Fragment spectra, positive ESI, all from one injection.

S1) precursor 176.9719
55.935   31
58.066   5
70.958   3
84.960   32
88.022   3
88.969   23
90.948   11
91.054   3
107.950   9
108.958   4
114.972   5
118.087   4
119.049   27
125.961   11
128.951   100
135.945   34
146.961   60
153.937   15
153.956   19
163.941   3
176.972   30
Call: Reads as inorganic or metal-containing ion. It comes off at 15.1 min.

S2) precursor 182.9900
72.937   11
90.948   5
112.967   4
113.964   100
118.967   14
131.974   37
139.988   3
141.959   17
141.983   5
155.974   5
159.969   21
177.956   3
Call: Reads as inorganic or metal-containing ion. It comes off at 14.4 min.

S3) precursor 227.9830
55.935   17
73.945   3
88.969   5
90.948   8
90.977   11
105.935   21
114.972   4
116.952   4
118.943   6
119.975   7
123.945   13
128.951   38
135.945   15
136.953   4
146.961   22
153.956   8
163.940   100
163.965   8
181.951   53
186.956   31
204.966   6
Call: Reads as inorganic or metal-containing ion. It comes off at 14.4 min.

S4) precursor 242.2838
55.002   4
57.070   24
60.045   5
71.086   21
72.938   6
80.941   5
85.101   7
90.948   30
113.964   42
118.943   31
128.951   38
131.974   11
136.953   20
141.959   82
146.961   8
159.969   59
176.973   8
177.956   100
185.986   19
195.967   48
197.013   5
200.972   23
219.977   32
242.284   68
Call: Tentative composition C16H36N+. Much of the strong signal is not assigned to this ion. It comes off at 14.5 min.

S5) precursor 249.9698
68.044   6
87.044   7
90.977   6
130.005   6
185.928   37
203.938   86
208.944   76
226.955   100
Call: Reads as inorganic or metal-containing ion. It comes off at 15.9 min.

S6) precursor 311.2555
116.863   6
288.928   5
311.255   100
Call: Tentative composition C19H35O3+. This ion alone may not settle the call. It comes off at 14.4 min.

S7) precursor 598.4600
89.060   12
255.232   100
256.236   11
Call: [M+NH4]+ of C30H60O10; probably CCCCCCCCCCCCCC(=O)OCCOCCOCCOCCOCCOCCOCCOCCO or a near isomer. Class: Fatty Acyls. It comes off at 14.5 min.
Candidates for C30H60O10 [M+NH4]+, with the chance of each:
- CCCCCCCCCCCCCC(=O)OCCOCCOCCOCCOCCOCCOCCOCCO, p=73%
- none of these, p=27%

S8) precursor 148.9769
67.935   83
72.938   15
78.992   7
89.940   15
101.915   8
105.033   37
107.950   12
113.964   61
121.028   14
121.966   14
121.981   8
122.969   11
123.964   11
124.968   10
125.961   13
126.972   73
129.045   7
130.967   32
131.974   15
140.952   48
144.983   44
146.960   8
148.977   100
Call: Reads as inorganic or metal-containing ion. It comes off at 15.3 min.

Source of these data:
Mass spectrometer: Q-Exactive plus
Study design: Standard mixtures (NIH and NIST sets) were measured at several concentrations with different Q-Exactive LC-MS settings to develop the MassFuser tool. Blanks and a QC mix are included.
Run type: blank
Method: 25 uL injection
Project: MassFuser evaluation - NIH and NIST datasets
